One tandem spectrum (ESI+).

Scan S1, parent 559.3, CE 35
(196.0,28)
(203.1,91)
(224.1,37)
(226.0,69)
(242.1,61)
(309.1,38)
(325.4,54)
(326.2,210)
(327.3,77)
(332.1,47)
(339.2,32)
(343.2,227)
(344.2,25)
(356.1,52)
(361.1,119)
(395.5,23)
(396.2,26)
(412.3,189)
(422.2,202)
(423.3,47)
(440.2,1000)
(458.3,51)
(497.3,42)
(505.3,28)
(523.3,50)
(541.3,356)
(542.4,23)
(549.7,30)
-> Ion formula probably C24H43N6O9+. This spectrum alone may not be enough to confirm it. Confidence 0.71. Observed at 33.0 min.

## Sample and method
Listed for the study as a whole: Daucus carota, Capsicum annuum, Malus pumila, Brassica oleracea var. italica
Acquired on: LTQ-FT (Thermo Fisher Scientific)
This injection: organism: Capsicum annuum; tissue: fruit; isolate: KDRI2022_SE62_KP009
Data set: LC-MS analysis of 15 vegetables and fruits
